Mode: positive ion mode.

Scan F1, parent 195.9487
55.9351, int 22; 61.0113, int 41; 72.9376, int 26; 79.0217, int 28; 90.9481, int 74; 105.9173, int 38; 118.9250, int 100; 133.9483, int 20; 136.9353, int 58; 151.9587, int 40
Likely inorganic or metal-containing ion. (p = 0.80). Retention time: 58 s.

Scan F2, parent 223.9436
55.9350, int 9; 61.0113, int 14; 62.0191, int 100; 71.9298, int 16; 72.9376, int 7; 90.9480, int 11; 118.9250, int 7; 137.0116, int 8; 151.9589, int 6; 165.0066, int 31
Likely inorganic or metal-containing ion. (p = 0.80). Retention time: 59 s.

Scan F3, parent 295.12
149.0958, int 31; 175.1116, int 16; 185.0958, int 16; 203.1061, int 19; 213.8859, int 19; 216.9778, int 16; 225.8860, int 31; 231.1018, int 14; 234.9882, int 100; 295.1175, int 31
By mass alone: 149.0958 C10H13O+. No confident formula. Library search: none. Retention time: 59 s.

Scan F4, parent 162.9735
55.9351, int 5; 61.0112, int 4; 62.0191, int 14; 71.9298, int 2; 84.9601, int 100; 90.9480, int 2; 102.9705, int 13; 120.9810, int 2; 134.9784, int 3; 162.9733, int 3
Likely inorganic or metal-containing ion. (p = 0.80). Retention time: 60 s.

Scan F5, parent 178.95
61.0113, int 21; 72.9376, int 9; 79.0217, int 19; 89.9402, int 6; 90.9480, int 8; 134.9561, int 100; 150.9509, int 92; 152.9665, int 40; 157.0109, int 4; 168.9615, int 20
Likely inorganic or metal-containing ion. (p = 0.80). Retention time: 60 s.

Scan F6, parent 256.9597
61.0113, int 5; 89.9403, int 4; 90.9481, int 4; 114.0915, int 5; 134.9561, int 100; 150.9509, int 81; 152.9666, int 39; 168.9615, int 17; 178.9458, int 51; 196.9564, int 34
Likely inorganic or metal-containing ion. (p = 0.80). Retention time: 61 s.

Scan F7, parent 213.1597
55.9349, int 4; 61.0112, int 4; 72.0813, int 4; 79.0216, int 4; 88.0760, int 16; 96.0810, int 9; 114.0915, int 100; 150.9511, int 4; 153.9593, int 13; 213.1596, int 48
By mass alone: 114.0915 C6H12NO+, 96.0810 C6H10N+, 88.0760 C4H10NO+. No confident formula. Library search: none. Retention time: 61 s.

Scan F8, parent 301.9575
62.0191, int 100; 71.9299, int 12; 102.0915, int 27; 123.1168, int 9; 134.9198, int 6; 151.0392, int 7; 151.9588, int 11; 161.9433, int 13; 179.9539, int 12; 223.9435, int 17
Likely inorganic or metal-containing ion. (p = 0.80). Retention time: 61 s.

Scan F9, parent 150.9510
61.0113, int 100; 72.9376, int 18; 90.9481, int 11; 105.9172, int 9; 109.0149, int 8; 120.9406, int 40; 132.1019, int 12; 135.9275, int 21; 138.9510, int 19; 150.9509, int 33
Likely inorganic or metal-containing ion. This scan alone may not settle the call. (p = 0.78). Retention time: 62 s.

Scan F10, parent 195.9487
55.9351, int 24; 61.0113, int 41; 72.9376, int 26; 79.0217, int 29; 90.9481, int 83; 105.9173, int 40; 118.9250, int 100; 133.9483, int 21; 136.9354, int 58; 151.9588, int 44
Likely inorganic or metal-containing ion. (p = 0.80). Retention time: 62 s.

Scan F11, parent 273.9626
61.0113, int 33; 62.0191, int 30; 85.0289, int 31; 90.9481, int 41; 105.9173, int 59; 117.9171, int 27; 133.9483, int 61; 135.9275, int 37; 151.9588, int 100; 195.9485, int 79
Likely inorganic or metal-containing ion. (p = 0.80). Retention time: 62 s.

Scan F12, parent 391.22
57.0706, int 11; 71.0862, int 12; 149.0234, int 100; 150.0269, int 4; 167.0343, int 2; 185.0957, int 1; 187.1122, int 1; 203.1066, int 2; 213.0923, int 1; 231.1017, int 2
No confident formula. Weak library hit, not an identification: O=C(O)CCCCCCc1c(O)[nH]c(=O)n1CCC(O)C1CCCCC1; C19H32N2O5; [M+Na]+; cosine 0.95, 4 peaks. Retention time: 63 s.

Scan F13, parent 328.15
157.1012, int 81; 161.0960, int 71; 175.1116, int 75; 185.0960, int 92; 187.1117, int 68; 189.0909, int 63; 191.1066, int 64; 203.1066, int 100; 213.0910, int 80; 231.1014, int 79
By mass alone: 157.1012 C12H13+. No confident formula. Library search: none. Retention time: 63 s.

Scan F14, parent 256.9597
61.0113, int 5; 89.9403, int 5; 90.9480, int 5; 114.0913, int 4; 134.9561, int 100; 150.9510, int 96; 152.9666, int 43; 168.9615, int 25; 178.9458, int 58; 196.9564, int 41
Likely inorganic or metal-containing ion. (p = 0.80). Retention time: 64 s.

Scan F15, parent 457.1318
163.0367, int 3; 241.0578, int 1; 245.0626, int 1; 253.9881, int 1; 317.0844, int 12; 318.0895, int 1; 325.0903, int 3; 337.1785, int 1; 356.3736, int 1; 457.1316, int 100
No confident formula. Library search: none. Retention time: 65 s.

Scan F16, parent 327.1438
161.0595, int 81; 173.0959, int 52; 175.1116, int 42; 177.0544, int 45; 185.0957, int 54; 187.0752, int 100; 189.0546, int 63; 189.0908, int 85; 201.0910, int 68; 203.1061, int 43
No confident formula. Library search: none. Retention time: 65 s.

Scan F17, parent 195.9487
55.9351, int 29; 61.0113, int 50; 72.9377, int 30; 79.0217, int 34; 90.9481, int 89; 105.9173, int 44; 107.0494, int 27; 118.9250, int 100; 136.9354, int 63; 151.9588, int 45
Likely inorganic or metal-containing ion. (p = 0.80). Retention time: 66 s.

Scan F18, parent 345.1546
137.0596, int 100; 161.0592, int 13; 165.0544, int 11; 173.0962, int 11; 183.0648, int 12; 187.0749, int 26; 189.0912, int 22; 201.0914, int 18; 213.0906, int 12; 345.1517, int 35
No confident formula. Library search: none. Retention time: 67 s.

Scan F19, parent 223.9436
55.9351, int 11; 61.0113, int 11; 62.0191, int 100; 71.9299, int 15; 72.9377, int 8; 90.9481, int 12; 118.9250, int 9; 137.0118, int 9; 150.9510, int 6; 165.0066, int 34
Likely inorganic or metal-containing ion. (p = 0.80). Retention time: 67 s.

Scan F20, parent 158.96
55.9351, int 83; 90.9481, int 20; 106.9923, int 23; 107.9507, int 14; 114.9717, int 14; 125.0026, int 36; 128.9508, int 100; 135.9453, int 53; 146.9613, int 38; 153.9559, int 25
Likely inorganic or metal-containing ion. (p = 0.80). Retention time: 67 s.

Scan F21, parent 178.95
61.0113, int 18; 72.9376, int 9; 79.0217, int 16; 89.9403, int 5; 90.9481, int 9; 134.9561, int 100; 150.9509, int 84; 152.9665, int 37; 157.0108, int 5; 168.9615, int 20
Likely inorganic or metal-containing ion. (p = 0.80). Retention time: 67 s.

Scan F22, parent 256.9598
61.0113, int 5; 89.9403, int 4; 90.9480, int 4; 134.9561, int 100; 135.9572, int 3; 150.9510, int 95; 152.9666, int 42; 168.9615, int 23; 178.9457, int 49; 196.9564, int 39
Likely inorganic or metal-containing ion. (p = 0.80). Retention time: 68 s.

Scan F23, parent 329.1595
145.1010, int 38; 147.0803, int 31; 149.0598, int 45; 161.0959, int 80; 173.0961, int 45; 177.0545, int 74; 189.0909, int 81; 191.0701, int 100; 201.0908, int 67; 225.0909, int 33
By mass alone: 145.1010 C11H13+. No confident formula. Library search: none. Retention time: 68 s.

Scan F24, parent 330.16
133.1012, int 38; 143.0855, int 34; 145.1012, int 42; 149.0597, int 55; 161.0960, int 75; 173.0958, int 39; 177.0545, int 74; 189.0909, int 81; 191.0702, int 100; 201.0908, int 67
Reads as calcium adduct ion (CaC15H27N2O2Na+). (p = 0.51). Retention time: 68 s.

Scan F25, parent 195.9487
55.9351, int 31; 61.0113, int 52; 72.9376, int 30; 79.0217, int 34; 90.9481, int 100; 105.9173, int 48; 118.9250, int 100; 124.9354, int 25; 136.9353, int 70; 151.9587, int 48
Likely inorganic or metal-containing ion. (p = 0.80). Retention time: 69 s.

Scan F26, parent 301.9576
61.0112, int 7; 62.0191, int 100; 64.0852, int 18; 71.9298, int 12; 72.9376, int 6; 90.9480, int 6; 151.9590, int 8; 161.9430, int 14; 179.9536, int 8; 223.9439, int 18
Likely inorganic or metal-containing ion. (p = 0.80). Retention time: 69 s.

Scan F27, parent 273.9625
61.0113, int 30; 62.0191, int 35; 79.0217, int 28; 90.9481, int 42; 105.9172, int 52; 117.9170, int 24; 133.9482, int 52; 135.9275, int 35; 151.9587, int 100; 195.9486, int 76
Likely inorganic or metal-containing ion. (p = 0.80). Retention time: 70 s.

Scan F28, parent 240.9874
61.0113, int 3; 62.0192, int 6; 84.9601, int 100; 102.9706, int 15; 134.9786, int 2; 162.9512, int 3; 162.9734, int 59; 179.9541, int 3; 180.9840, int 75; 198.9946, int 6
Likely inorganic or metal-containing ion. (p = 0.80). Retention time: 70 s.

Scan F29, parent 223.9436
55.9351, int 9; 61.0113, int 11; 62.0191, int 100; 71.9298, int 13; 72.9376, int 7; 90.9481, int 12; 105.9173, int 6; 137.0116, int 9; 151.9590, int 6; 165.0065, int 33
Likely inorganic or metal-containing ion. (p = 0.80). Retention time: 70 s.

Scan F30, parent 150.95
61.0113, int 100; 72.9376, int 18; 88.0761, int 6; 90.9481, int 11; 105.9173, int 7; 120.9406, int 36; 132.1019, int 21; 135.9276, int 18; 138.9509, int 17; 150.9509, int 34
Likely inorganic or metal-containing ion. (p = 0.80). Retention time: 70 s.

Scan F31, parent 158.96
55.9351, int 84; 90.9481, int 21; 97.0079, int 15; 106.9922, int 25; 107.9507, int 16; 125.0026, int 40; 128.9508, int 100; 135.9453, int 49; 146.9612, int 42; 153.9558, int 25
Likely inorganic or metal-containing ion. (p = 0.80). Retention time: 71 s.

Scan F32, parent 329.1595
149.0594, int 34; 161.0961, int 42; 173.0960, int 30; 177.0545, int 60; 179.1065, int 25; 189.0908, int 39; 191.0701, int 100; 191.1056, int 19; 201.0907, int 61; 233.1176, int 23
No confident formula. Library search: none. Retention time: 71 s.

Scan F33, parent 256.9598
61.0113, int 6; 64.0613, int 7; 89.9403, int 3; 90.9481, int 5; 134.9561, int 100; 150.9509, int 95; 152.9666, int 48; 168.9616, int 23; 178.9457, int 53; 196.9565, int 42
Likely inorganic or metal-containing ion. (p = 0.80). Retention time: 71 s.

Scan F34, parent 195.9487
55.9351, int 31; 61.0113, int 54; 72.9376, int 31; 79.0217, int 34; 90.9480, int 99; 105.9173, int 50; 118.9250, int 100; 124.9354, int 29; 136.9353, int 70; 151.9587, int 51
Likely inorganic or metal-containing ion. (p = 0.80). Retention time: 73 s.

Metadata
Species: Euphorbiaceae
Instrument: Q-Exactive Plus
Preparation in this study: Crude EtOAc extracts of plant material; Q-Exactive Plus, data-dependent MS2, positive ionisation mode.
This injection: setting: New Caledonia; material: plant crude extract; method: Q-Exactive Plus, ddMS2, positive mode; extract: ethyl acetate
Study: New Caledonian Euphorbiaceae part1
Keywords: euphorbiaceae, new-caledonia
Repository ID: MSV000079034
